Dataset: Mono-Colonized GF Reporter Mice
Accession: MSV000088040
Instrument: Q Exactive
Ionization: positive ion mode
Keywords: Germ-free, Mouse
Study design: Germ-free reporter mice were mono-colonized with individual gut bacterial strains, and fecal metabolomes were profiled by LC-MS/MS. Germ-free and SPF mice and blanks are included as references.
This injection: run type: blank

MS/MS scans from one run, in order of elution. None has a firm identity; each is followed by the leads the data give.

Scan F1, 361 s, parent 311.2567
strong (>30%): 81.070 [C6H9+] 91.054 95.086 [C7H11+] 311.256 [C17H36NaO3+ precursor]
medium (5-30%): 57.070 [C4H9+] 67.055 [C5H7+] 69.070 [C5H9+] 71.086 [C5H11+] 83.086 [C6H11+] 90.977 91.889 97.065 [C6H9O+] 97.101 [C7H13+] 105.070 106.951 107.086 [C8H11+] 109.101 [C8H13+] 111.117 [C8H15+] 113.096 [C7H13O+] 121.101 [C9H13+] 122.122 123.117 [C9H15+] 127.112 [C8H15O+] 135.117 [C10H15+] 137.096 137.133 [C10H17+] 149.024 149.133 [C11H17+] 177.164 199.170 [C12H23O2+] 209.118 257.226 271.080 275.238 275.274 293.247
Call: Ion formula probably C17H36NaO3+. This ion alone may not settle the call. Confidence 0.61.

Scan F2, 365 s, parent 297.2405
strong (>30%): 297.240 [C16H34NaO3+ precursor]
medium (5-30%): 57.070 [C4H9+] 69.070 [C5H9+] 80.948 81.070 [C6H9+] 82.945 90.977 95.086 [C7H11+] 109.101 [C8H13+] 116.053
weak (<5%): 55.055 [C4H7+] 67.055 [C5H7+] 71.086 [C5H11+] 83.086 [C6H11+] 85.065 [C5H9O+] 85.101 [C6H13+] 88.022 95.049 97.065 [C6H9O+] 97.101 [C7H13+] 107.086 [C8H11+] 111.117 [C8H15+] 113.096 [C7H13O+] 121.102 [C9H13+] 123.117 [C9H15+] 133.102 135.117 [C10H15+] 139.113 [C9H15O+] 148.025 149.133 [C11H17+] 177.164 [C13H21+] 185.097 203.861 245.226 279.232 281.189
Call: C16H34NaO3+; most likely C16H34O3 as [M+Na]+. No structure assigned. This ion alone may not settle the call. Confidence 0.88.

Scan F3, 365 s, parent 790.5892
strong (>30%): 89.060 [C4H9O2+] 133.086 [C6H13O3+]
medium (5-30%): 87.044 [C4H7O2+] 177.112 [C8H17O4+]
weak (<5%): 90.063 117.091 131.070 [C6H11O3+] 221.137 611.453
Call: Ion formula probably C39H84NO14+. Confidence 0.58.
Ranked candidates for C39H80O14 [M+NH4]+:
CCCCCCCCCCCCCOCCOCCOCCOCCOCCOCCOCCOCCOCCOCCOCCOCCOCCO: 0.47
none of these: 0.53

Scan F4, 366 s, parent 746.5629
strong (>30%): 89.060 [C4H9O2+] 133.086 [C6H13O3+]
medium (5-30%): 87.044 [C4H7O2+] 177.112 [C8H17O4+]
weak (<5%): 73.065 90.063 131.071 134.090
Call: C37H80NO13+; most likely C37H76O13 as [M+NH4]+. No structure assigned. Class: Organooxygen compounds. Confidence 0.89.
Ranked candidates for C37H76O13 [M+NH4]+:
CCCCCCCCCCCCCOCCOCCOCCOCCOCCOCCOCCOCCOCCOCCOCCOCCO: 0.46
CC(C)CCCCCCCCCCOCCOCCOCCOCCOCCOCCOCCOCCOCCOCCOCCOCCO: 0.04
none of these: 0.50

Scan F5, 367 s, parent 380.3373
strong (>30%): 89.060 133.086 195.123 [C8H19O5+]
medium (5-30%): 57.070 [C4H9+] 71.086 [C5H11+] 85.101 [C6H13+] 90.063 107.070 [C4H11O3+] 151.097 [C6H15O4+] 177.112 363.311 [C20H43O5+ (loss of NH3)]
weak (<5%): 69.070 73.065 97.101 134.090 196.127 257.247 364.314
Call: Likely 3,6,9,12-Tetraoxatetracosan-1-ol, CCCCCCCCCCCCOCCOCCOCCOCCO or a close isomer (C20H42O5, [M+NH4]+). Class: Organooxygen compounds. Confidence 0.80.
Ranked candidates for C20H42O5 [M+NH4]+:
3,6,9,12-Tetraoxatetracosan-1-ol, CCCCCCCCCCCCOCCOCCOCCOCCO: 0.80
2-[2-[2-[2-(5-methylundecoxy)ethoxy]ethoxy]ethoxy]ethanol, CCCCCCC(C)CCCCOCCOCCOCCOCCO: 0.05
none of these: 0.15

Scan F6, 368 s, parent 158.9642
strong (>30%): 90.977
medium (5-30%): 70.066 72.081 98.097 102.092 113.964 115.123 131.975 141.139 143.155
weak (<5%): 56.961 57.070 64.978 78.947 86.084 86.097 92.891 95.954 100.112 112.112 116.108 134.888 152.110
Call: Formula: undetermined. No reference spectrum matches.

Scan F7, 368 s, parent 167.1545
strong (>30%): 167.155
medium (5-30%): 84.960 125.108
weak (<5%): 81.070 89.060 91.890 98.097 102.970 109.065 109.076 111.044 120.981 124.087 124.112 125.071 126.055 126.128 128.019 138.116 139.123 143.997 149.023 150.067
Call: Ion formula probably C10H19N2+. This spectrum alone may not be enough to confirm it.

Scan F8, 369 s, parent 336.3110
strong (>30%): 89.060 151.097 [C6H15O4+]
medium (5-30%): 57.070 [C4H9+] 71.086 [C5H11+] 85.101 [C6H13+] 90.063 107.070 [C4H11O3+] 133.086 319.285 [C18H39O4+ (loss of NH3)]
weak (<5%): 59.050 69.070 80.948 81.070 90.977 95.086 97.101 135.081 152.100 273.221 301.216 320.288
Call: Likely Triethylene Glycol Monododecyl Ether, CCCCCCCCCCCCOCCOCCOCCO or a close isomer (C18H38O4, [M+NH4]+). Confidence 0.79.
Ranked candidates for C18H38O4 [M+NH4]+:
Triethylene Glycol Monododecyl Ether, CCCCCCCCCCCCOCCOCCOCCO: 0.79
2-[2-[2-(10-methylundecoxy)ethoxy]ethoxy]ethanol, CC(C)CCCCCCCCCOCCOCCOCCO: 0.03
none of these: 0.18

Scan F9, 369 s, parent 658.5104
strong (>30%): 89.060 [C4H9O2+] 133.086 [C6H13O3+]
medium (5-30%): 87.044 [C4H7O2+] 177.113 [C8H17O4+]
weak (<5%): 90.063 131.071 134.090
Call: C33H72NO11+; most likely C33H68O11 as [M+NH4]+. No structure assigned. Confidence 0.78.
Ranked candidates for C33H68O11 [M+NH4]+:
C13-Alcohol-10-ethoxylate, CCCCCCCCCCCCCOCCOCCOCCOCCOCCOCCOCCOCCOCCOCCO: 0.23
CCCCCCCCCCCC(C)OCCOCCOCCOCCOCCOCCOCCOCCOCCOCCO: 0.20
CC(C)CCCCCCCCCCOCCOCCOCCOCCOCCOCCOCCOCCOCCOCCO: 0.05
none of these: 0.52

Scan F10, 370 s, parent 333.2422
strong (>30%): 57.070 [C4H9+] 71.086 [C5H11+] 167.994 333.242 [C21H33O3+ precursor]
medium (5-30%): 59.050 [C3H7O+] 67.055 [C5H7+] 69.070 [C5H9+] 79.054 [C6H7+] 81.070 [C6H9+] 83.086 [C6H11+] 85.101 [C6H13+] 87.044 [C4H7O2+] 89.060 90.977 91.054 [C7H7+] 91.890 93.070 [C7H9+] 95.086 [C7H11+] 97.011 105.070 [C8H9+] 107.086 [C8H11+] 109.065 [C7H9O+] 109.101 [C8H13+] 128.954 136.022 149.060 [C9H9O2+] 151.097 163.075 [C10H11O2+] 168.997 177.092 [C11H13O2+] 233.154 [C15H21O2+] 235.170 [C15H23O2+ (loss of C6H10O)] 236.020
weak (<5%): 123.117 [C9H15+] 149.096 [C10H13O+] 191.144 [C13H19O+]
Call: Ion formula probably C21H33O3+. Confidence 0.61.

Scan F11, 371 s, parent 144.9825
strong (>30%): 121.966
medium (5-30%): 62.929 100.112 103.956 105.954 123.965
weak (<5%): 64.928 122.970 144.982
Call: Reads as inorganic or metal-containing ion. Confidence 0.80.

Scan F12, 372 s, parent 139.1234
strong (>30%): 139.123 [C8H15N2+ precursor]
medium (5-30%): 70.065 [C4H8N+ (loss of C4H7N)] 74.097 [C4H12N+ (loss of C4H3N)] 97.076 [C5H9N2+ (loss of C3H6)] 98.097 [C6H12N+ (loss of C2H3N)] 111.092 [C6H11N2+ (loss of C2H4)] 113.964 116.972
weak (<5%): 56.943 57.935 68.997 70.942 72.081 [C4H10N+ (loss of C4H5N)] 72.937 81.034 81.070 [C6H9+ (loss of C2H6N2)] 84.081 [C5H10N+ (loss of C3H5N)] 88.953 90.948 91.888 91.890 96.081 [C6H10N+ (loss of C2H5N)] 98.060 98.071 98.962 99.081 99.092 [C5H11N2+ (loss of C3H4)] 111.968 112.967 115.964 117.980 121.040 122.096 [C8H12N+ (loss of NH3)] 124.100 124.112 131.975
Call: Ion formula probably C8H15N2+. This spectrum alone may not be enough to confirm it. Confidence 0.81.

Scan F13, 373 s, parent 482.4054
strong (>30%): 89.060 133.086 283.175 [C12H27O7+]
medium (5-30%): 177.112 284.179
weak (<5%): 90.063 134.089 195.123 239.149
Call: C25H56NO7+; most likely C25H52O7 as [M+NH4]+. No structure assigned. Confidence 0.88.
Ranked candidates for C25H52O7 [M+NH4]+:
CCCCCCCCCCCCCOCCOCCOCCOCCOCCOCCO: 0.27
CCCCCCCCCCCC(C)OCCOCCOCCOCCOCCOCCO (in silico): 0.08
none of these: 0.65

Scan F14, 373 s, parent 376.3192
strong (>30%): 85.065 [C5H9O+] 113.096 [C7H13O+] 376.320 [C22H43NNaO2+ precursor]
medium (5-30%): 57.070 [C4H9+] 71.086 [C5H11+] 85.101 [C6H13+] 89.060 90.977 95.086 [C7H11+] 133.087 149.023 195.123
weak (<5%): 73.065 105.930 123.081 [C8H11O+] 131.992 143.108 [C8H15O2+] 158.964 166.963 187.148
Call: Ion formula probably C22H43NNaO2+. This ion alone may not settle the call. Confidence 0.64.

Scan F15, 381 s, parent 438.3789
strong (>30%): 89.060 133.086 239.149 [C10H23O6+]
medium (5-30%): 151.097 [C6H15O4+] 177.112 240.152
weak (<5%): 57.070 71.086 90.063 134.090 195.123 [C8H19O5+]
Call: C23H52NO6+; most likely C23H48O6 as [M+NH4]+. No structure assigned. Class: Organooxygen compounds. Confidence 0.89.
Ranked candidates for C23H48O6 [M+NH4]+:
2-[2-[2-[2-(2-tridecoxyethoxy)ethoxy]ethoxy]ethoxy]ethanol, CCCCCCCCCCCCCOCCOCCOCCOCCOCCO: 0.20
CCCCCCCCCCCC(C)OCCOCCOCCOCCOCCO (in silico): 0.11
none of these: 0.69
